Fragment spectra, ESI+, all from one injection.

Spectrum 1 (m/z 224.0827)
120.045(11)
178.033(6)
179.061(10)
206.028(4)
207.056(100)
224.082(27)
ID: Likely phenazine-1-carboxamide, NC(=O)c1cccc2nc3ccccc3nc12 or a close isomer (C13H9N3O, [M+H]+). Likely class: Diazanaphthalenes. Elutes at 621 s.
Peak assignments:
  120.045 C7H6NO+ loss of C6H4N2
  179.061 C12H7N2+ loss of CH3NO
  207.056 C13H7N2O+ loss of NH3
  224.082 C13H10N3O+ precursor
Ranked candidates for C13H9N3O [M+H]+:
  0.30 phenazine-1-carboxamide, NC(=O)c1cccc2nc3ccccc3nc12
  0.70 none of these

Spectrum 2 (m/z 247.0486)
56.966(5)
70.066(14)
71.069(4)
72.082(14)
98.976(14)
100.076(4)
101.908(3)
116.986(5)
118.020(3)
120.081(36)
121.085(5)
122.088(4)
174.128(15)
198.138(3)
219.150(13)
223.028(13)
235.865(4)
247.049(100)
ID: Ion formula C13H8N2NaO2+; adduct and structure open. This ion alone may not settle the call. Elutes at 622 s.

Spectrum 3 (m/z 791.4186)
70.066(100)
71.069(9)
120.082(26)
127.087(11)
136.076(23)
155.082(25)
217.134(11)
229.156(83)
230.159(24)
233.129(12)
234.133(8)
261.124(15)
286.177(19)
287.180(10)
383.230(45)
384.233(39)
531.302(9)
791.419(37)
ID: Tentatively CCC(C)C(NC(=O)C1CCCN1C(=O)CNC(=O)C1CCCN1C(=O)C(Cc1ccccc1)NC(=O)C1CCCN1C(=O)C(N)Cc1ccc(O)cc1)C(=O)O or a related isomer (C41H55N7O9, [M+H]+). The selected precursor is its M+1 isotope peak. Elutes at 622 s.

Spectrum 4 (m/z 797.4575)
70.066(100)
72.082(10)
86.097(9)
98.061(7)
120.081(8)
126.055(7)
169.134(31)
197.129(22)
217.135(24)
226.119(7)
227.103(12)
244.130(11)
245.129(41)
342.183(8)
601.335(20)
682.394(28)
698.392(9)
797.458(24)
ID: Ion C40H61N8O9+, likely [M+H]+ of C40H60N8O9; structure open. Elutes at 623 s.
Peak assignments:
  70.066 C4H8N+
  72.082 C4H10N+
  86.097 C5H12N+
  98.061 C5H8NO+
  120.081 C8H10N+
  126.055 C6H8NO2+
  169.134 C9H17N2O+
  197.129 C10H17N2O2+
  217.135 C13H17N2O+
  226.119 C10H16N3O3+
  227.103 C10H15N2O4+
  244.130 C10H18N3O4+
  245.129 C14H17N2O2+
  342.183 C19H24N3O3+
  601.335 C30H45N6O7+ loss of C10H16N2O2
  682.394 C35H52N7O7+ loss of C5H9NO2
  797.458 C40H61N8O9+ precursor
Ranked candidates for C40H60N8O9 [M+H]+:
  0.48 CC(C)CC(NC(=O)C(Cc1ccccc1)NC(=O)C1CCCN1C(=O)C1CCCN1C(=O)C(N)C(C)C)C(=O)NC(CCC(N)=O)C(=O)N1CCCC1C(=O)O
  0.52 none of these

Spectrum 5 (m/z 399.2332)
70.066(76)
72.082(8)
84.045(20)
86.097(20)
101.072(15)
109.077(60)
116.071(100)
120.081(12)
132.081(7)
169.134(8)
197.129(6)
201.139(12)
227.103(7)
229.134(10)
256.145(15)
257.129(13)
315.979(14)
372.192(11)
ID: Small ions: 169.134 C9H17N2O+, 132.081 C9H10N+, 120.081 C8H10N+, 116.071 C5H10NO2+, 109.077 C6H9N2+, 101.072 C4H9N2O+, 86.097 C5H12N+, 84.045 C4H6NO+. Elutes at 623 s.

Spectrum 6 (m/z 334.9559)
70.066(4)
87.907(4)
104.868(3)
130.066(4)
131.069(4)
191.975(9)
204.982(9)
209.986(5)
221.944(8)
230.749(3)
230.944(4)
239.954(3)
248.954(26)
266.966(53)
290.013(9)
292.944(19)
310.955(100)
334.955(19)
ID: Likely inorganic or metal-containing ion. Elutes at 624 s.

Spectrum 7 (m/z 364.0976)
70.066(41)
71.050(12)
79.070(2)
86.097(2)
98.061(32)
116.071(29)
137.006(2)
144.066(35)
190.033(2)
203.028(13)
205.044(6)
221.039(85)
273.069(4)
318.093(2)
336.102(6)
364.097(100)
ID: Ion formula probably C16H18N3O5S+. Elutes at 625 s.
Peak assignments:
  70.066 C4H8N+
  71.050 C4H7O+
  98.061 C5H8NO+
  116.071 C5H10NO2+
  144.066 C6H10NO3+
  203.028 C10H7N2OS+ loss of C6H11NO4
  205.044 C10H9N2OS+ loss of C6H9NO4
  221.039 C10H9N2O2S+ loss of C6H9NO3
  336.102 C15H18N3O4S+ loss of CO
  364.097 C16H18N3O5S+ precursor

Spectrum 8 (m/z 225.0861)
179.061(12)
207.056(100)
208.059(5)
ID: [M+H]+ of C13H9N3O; best candidate, uncertain: phenazine-1-carboxamide, NC(=O)c1cccc2nc3ccccc3nc12. The selected precursor is its M+1 isotope peak. Elutes at 625 s.

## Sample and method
Organism: Pseudomonas putida
Mass spectrometer: Q Exactive
Preparation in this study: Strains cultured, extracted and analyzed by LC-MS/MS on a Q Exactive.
This injection: strain: NA-1
Dataset: Tiny Earth JGI strains Batch 1
Tags: Tiny Earth, JGI, Antibiotic Discovery
MassIVE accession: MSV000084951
